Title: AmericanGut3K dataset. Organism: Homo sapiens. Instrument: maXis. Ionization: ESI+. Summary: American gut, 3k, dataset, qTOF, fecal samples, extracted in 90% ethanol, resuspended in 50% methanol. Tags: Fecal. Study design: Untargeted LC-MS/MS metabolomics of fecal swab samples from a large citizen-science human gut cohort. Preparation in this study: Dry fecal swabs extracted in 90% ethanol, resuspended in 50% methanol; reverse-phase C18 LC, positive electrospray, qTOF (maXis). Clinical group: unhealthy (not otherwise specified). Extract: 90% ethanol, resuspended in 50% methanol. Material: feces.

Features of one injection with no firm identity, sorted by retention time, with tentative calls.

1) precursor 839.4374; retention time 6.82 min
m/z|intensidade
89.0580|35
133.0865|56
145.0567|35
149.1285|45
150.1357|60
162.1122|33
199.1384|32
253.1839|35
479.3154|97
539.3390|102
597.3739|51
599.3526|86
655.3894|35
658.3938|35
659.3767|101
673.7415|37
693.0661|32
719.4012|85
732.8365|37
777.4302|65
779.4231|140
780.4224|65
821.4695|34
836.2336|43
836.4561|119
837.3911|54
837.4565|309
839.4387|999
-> Ion formula probably C41H68NaO16+. This scan alone may not settle the call.

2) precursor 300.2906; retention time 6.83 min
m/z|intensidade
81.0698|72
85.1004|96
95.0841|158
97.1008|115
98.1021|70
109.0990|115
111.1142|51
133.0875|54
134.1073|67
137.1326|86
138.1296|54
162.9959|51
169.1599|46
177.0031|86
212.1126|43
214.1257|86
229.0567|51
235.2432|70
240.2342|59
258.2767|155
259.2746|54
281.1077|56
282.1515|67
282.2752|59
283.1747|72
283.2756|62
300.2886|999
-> Composition C18H38NO2+; not identified further. This scan alone may not settle the call.

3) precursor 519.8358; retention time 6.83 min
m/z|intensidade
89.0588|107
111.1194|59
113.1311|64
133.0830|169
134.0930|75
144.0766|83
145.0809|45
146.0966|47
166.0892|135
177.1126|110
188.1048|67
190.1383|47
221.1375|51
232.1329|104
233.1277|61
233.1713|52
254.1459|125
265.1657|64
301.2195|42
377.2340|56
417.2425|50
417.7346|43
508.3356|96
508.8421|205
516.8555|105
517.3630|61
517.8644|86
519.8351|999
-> Low-mass fragments fit 146.0966 C10H12N+, 144.0766 C5H10N3O2+. No confident formula. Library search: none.

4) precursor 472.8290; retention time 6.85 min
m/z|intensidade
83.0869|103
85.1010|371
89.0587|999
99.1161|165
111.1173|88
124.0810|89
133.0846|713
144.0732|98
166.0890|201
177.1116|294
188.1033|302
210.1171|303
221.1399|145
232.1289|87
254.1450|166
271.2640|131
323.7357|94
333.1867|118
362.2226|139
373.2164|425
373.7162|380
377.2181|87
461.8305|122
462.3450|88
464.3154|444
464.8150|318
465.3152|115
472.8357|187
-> Low-mass fragments fit 99.1161 C7H15+, 85.1010 C6H13+. No confident formula. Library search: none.

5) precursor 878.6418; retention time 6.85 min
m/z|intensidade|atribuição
85.1009|25|C6H13+
86.1019|18|
87.0429|52|C4H7O2+
89.0589|234|C4H9O2+
90.0656|24|
99.1156|28|
117.0915|37|C6H13O2+
133.0857|277|C6H13O3+
177.1121|166|C8H17O4+
221.1363|65|
263.1789|20|C20H23+
271.2633|41|C17H35O2+
272.2752|18|
310.1926|19|
371.2224|20|
397.2419|26|C18H37O9+
546.2704|19|
584.3256|19|
651.1017|25|
714.4019|23|
755.4881|20|
769.1904|18|
861.6140|45|C43H89O16+
862.6231|30|
875.3977|20|
875.5408|20|
876.5533|23|
878.6444|999|precursor
-> Ion formula probably C43H92NO16+. (p = 0.64).
Structure candidates for C43H88O16 [M+NH4]+, most likely first: CCCCCCCCCCCCCOCCOCCOCCOCCOCCOCCOCCOCCOCCOCCOCCOCCOCCOCCOCCO 0.31 | not listed 0.69

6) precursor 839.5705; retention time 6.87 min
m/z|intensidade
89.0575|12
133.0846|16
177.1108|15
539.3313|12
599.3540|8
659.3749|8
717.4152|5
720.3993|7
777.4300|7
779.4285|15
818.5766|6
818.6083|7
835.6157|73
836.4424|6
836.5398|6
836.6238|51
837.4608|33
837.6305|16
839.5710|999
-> Ion formula probably C41H84NaO15+. This ion alone may not settle the call.

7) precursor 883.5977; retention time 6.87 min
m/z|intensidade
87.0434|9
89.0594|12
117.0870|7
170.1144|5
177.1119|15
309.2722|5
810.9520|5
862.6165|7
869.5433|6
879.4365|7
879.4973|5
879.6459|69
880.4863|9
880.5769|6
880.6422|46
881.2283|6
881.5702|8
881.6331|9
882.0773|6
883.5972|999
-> Ion formula probably C43H88NaO16+. This ion alone may not settle the call.

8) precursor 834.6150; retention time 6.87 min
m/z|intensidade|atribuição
83.0822|21|
85.1005|62|C6H13+
87.0417|17|
89.0588|222|C4H9O2+
90.0636|27|
117.0908|57|C6H13O2+
125.1352|16|
133.0853|287|C6H13O3+
145.1002|34|C11H13+
159.1002|18|C8H15O3+
161.1190|20|
175.1012|35|
177.1136|86|C11H15NO+•
183.2094|19|C13H27+
184.0742|28|
215.1671|16|
227.2430|27|
265.1686|23|
309.1921|16|
539.3383|17|
599.3576|22|
719.3978|27|
778.4380|16|
779.4235|32|
817.5881|44|C41H85O15+
818.5818|20|C40H84NO15+
832.5115|21|
834.6154|999|precursor
-> Ion formula probably C41H88NO15+. (p = 0.85)

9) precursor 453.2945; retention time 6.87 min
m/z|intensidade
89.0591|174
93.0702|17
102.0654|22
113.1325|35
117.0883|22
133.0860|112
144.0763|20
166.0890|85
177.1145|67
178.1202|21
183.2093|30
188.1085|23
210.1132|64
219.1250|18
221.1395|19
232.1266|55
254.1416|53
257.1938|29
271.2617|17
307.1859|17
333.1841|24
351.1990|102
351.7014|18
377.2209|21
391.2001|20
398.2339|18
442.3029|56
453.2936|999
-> Low-mass fragments fit 144.0763 C5H10N3O2+, 133.0860 C6H13O3+, 113.1325 C8H17+, 93.0702 C7H9+, 89.0591 C4H9O2+. Often a marker: 133.0860 (polyethylene glycol unit), 89.0591 (polyethylene glycol unit); isomers are possible. No confident formula. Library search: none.

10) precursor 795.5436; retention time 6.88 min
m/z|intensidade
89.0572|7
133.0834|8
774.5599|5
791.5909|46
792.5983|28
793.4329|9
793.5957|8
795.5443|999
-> Ion formula probably C39H80NaO14+. This ion alone may not settle the call.

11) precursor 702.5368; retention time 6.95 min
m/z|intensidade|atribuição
85.1001|22|C6H13+
87.0437|21|C4H7O2+
89.0591|307|C4H9O2+
97.1012|10|
99.1159|25|C7H15+
116.0806|11|
117.0893|39|
130.0977|10|
133.0854|269|C6H13O3+
134.0883|41|
177.1119|91|C8H17O4+
178.1161|16|
183.2125|12|
184.0726|31|C9H12O4+•
206.1497|11|
221.1373|32|C10H21O5+
227.2309|12|
265.1609|26|
315.2873|20|
459.2832|12|
509.4002|10|
593.6994|10|
685.5094|150|C35H73O12+
686.5134|76|
687.5245|15|
699.4464|15|
700.4866|17|
702.5363|999|precursor
-> [M+NH4]+ of C35H72O12; a weak lead is CCCCCCCCCCCCCOCCOCCOCCOCCOCCOCCOCCOCCOCCOCCOCCO or something close to it. (p = 0.51).
Structure candidates for C35H72O12 [M+NH4]+, most likely first: CCCCCCCCCCCCCOCCOCCOCCOCCOCCOCCOCCOCCOCCOCCOCCO 0.41 | CC(C)CCCCCCCCCCOCCOCCOCCOCCOCCOCCOCCOCCOCCOCCOCCO 0.07 | not listed 0.52

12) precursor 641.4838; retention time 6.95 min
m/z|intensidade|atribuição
85.1001|127|C6H13+
89.0591|881|C4H9O2+
107.0698|62|C4H11O3+
113.1314|68|C8H17+
117.0928|83|
133.0847|902|C6H13O3+
134.0839|65|
161.1164|118|C8H17O3+
177.1100|587|
178.1158|84|
183.2130|115|
221.1401|144|
227.2352|57|
255.2310|572|C16H31O2+
256.2375|153|
265.1666|207|
271.2621|386|C17H35O2+
309.1914|107|
315.2898|271|
353.2145|83|
397.2411|59|C18H37O9+
459.2802|165|C20H43O11+
460.2801|109|
465.3822|92|
579.3607|72|
625.4608|85|
639.3699|173|
641.4809|999|precursor
-> C33H69O11+; most likely C33H68O11 as [M+H]+. No structure assigned. This scan alone may not settle the call. (p = 0.91).
Structure candidates for C33H68O11 [M+H]+, most likely first: C13-Alcohol-10-ethoxylate, CCCCCCCCCCCCCOCCOCCOCCOCCOCCOCCOCCOCCOCCOCCO 0.30 | CC(C)CCCCCCCCCCOCCOCCOCCOCCOCCOCCOCCOCCOCCOCCO 0.03 | not listed 0.67

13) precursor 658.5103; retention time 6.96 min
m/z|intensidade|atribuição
85.1001|36|C6H13+
87.0429|25|C4H7O2+
89.0592|262|C4H9O2+
90.0606|13|
91.0759|17|C4H11O2+
97.0993|15|
99.1159|15|C7H15+
117.0902|18|C6H13O2+
127.1461|28|
133.0857|195|C6H13O3+
134.0926|13|
161.1178|14|C8H17O3+
177.1122|64|C8H17O4+
183.2116|25|
221.1391|32|
265.1625|12|
271.2611|20|
309.1888|20|
315.2846|13|
459.2739|30|
641.3498|13|
641.4157|13|
641.4864|218|
642.4870|85|
643.4938|15|
655.3948|16|
656.3973|19|
658.5118|999|precursor
-> [M+NH4]+ of C33H68O11; a weak lead is C13-Alcohol-10-ethoxylate, CCCCCCCCCCCCCOCCOCCOCCOCCOCCOCCOCCOCCOCCOCCO or something close to it. This scan alone may not settle the call. (p = 0.51).
Structure candidates for C33H68O11 [M+NH4]+, most likely first: C13-Alcohol-10-ethoxylate, CCCCCCCCCCCCCOCCOCCOCCOCCOCCOCCOCCOCCOCCOCCO 0.31 | not listed 0.69

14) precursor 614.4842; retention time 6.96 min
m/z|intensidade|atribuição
85.1006|38|C6H13+
89.0591|227|C4H9O2+
99.1160|26|C7H15+
113.1301|14|
117.0930|24|
127.1476|21|C9H19+
131.0666|9|
133.0851|166|C6H13O3+
161.1170|8|
177.1115|82|C8H17O4+
183.2091|25|
221.1375|32|C10H21O5+
227.2470|10|
255.2288|10|
265.1672|10|
271.2630|31|C17H35O2+
283.1729|12|
315.2869|15|
327.1998|9|
353.2201|16|
415.2516|34|C18H39O10+
416.2500|12|
553.4316|11|
597.4596|320|
598.4633|130|
599.4703|15|
612.4669|11|
614.4836|999|precursor
-> Composition C31H68NO10+; not identified further. (p = 0.98)

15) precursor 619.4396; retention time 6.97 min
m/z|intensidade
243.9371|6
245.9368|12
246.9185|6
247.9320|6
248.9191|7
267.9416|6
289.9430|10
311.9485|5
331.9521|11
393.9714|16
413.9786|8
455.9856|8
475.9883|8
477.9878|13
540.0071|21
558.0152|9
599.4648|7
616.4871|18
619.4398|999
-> Ion formula probably C31H64NaO10+. This ion alone may not settle the call.

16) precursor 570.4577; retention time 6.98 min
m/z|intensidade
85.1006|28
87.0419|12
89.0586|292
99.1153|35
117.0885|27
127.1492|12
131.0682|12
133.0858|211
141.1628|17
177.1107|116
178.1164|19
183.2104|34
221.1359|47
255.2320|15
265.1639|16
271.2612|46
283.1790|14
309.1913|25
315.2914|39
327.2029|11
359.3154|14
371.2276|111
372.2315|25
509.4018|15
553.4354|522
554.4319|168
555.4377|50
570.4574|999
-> Composition C29H64NO9+; not identified further. This scan alone may not settle the call.

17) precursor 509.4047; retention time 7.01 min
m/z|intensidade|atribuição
85.1006|93|C6H13+
87.0443|89|C4H7O2+
89.0600|979|
90.0602|60|
99.1163|124|C7H15+
113.1326|75|C8H17+
117.0884|89|
133.0855|999|
142.9402|129|
147.0770|71|
169.1156|61|
177.1115|619|
178.1180|73|
183.2089|173|
221.1358|125|
227.2344|100|
239.1476|113|C10H23O6+
255.2307|188|C16H31O2+
271.2575|192|
272.2776|69|
283.1877|113|
309.1812|66|
315.2870|247|
327.2017|436|C14H31O8+
328.2071|78|
465.3696|93|
507.2940|229|
509.4062|772|precursor
-> C27H57O8+; most likely C27H56O8 as [M+H]+. No structure assigned. (p = 0.85).
Structure candidates for C27H56O8 [M+H]+, most likely first: CCCCCCCCCCCCCOCCOCCOCCOCCOCCOCCOCCO 0.27 | CC(C)CCCCCCCCCCOCCOCCOCCOCCOCCOCCOCCO 0.11 | not listed 0.62

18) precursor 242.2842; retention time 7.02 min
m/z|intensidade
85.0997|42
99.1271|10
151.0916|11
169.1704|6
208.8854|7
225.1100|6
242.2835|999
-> Composition C16H36N+; not identified further.

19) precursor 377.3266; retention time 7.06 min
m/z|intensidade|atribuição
83.0846|85|C6H11+
84.0780|51|
85.0984|145|
89.0587|922|
99.1141|89|
107.0563|49|
111.0444|68|C6H7O2+
111.1179|58|
124.1202|48|
127.1490|65|
133.0855|334|
141.1616|82|
151.0745|39|
151.0962|65|C6H15O4+
165.1580|37|
170.0521|51|
177.1095|107|
183.2075|65|
186.0966|37|
195.1226|999|C8H19O5+
196.0837|61|
196.1278|73|
227.2366|39|
228.2358|44|
235.1428|37|
255.2267|104|
272.2574|44|
377.3254|741|precursor
-> [M+H]+ of C21H44O5; a weak lead is 2-[2-[2-(2-tridecoxyethoxy)ethoxy]ethoxy]ethanol, CCCCCCCCCCCCCOCCOCCOCCOCCO or something close to it. This scan alone may not settle the call. (p = 0.55).
Structure candidates for C21H44O5 [M+H]+, most likely first: 2-[2-[2-(2-tridecoxyethoxy)ethoxy]ethoxy]ethanol, CCCCCCCCCCCCCOCCOCCOCCOCCO 0.55 | not listed 0.45
